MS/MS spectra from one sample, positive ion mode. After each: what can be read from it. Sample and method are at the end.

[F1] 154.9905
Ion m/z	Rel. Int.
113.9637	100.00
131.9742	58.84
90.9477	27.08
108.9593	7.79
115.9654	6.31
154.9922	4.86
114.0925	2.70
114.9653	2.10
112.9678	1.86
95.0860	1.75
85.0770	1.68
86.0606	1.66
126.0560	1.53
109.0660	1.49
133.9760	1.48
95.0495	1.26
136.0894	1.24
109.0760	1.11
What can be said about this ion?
Reads as inorganic or metal-containing ion. It comes off at 287 s.

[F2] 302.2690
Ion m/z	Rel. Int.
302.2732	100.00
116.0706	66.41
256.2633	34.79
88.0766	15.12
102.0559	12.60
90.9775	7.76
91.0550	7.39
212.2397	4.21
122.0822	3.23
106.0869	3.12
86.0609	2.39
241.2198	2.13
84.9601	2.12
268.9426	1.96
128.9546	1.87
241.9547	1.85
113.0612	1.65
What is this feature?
Mass differences fit CH2O2 to 256.2633. Formula candidates: C17H36NO3+ (score 0.65, explains 33%). If right, neutral C17H35NO3, [M+H]+. Under C17H36NO3+: fragment formulas: 256.2633 C16H34NO+, 116.0706 C5H10NO2+, 106.0869 C4H12NO2+, 102.0559 C4H8NO2+, 91.0550 C7H7+, 88.0766 C4H10NO+. It comes off at 288 s.

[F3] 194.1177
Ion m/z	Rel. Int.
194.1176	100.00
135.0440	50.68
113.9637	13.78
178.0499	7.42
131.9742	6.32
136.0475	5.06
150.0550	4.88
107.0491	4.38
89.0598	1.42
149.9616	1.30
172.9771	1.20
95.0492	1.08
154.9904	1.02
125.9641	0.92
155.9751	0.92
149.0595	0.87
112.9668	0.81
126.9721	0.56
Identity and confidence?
Best ion formula, uncertain: C11H16NO2+. It comes off at 289 s.
Peak assignments: 194.1176: C11H16NO2+ (precursor) | 150.0550: C8H8NO2+ (loss of C3H8) | 135.0440: C8H7O2+ (loss of C3H9N) | 107.0491: C7H7O+ (loss of C4H9NO)

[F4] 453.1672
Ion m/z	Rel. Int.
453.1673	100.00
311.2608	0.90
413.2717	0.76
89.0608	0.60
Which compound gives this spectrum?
Best ion formula, uncertain: C24H30KO6+. A better scan would help confirm this. It comes off at 291 s.

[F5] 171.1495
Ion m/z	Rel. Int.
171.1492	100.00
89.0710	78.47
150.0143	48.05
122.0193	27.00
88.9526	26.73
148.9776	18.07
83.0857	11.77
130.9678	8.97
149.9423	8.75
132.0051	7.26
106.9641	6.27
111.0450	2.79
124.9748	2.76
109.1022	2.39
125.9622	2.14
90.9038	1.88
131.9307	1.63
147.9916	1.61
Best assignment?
Best ion formula, uncertain: C9H19N2O+. A better scan would help confirm this. It comes off at 292 s.

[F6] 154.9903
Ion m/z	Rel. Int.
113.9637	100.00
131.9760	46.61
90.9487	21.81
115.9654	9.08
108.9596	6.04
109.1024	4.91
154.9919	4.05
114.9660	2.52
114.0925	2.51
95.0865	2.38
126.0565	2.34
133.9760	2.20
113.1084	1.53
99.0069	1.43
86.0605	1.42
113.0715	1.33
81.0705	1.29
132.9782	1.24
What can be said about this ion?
Reads as inorganic or metal-containing ion. It comes off at 293 s.

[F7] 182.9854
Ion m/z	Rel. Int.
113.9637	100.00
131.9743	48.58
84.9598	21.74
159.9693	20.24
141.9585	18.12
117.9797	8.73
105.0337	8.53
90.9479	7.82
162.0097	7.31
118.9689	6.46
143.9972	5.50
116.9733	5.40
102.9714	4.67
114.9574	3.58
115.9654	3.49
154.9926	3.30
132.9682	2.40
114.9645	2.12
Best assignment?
Reads as inorganic or metal-containing ion. It comes off at 294 s.

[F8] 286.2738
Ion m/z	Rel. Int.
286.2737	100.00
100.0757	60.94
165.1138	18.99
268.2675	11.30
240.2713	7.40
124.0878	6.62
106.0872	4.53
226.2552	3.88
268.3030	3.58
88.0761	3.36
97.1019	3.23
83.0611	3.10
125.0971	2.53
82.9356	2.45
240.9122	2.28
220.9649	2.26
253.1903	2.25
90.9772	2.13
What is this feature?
Best ion formula, uncertain: C17H36NO2+. It comes off at 294 s.
Peak assignments: 286.2737: C17H36NO2+ (precursor) | 125.0971: C8H13O+ (loss of C9H23NO) | 106.0872: C4H12NO2+ (loss of C13H24) | 100.0757: C5H10NO+ (loss of C12H26O) | 97.1019: C7H13+ (loss of C10H23NO2) | 88.0761: C4H10NO+ (loss of C13H26O)

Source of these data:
Listed for the study as a whole: Zea mays, Bacillus subtilis
MS platform: Q-Exactive
Preparation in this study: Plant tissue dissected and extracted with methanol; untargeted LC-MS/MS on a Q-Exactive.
Sample metadata: extract: methanol
Data set: Corn-Bacillus Interaction V
Accession: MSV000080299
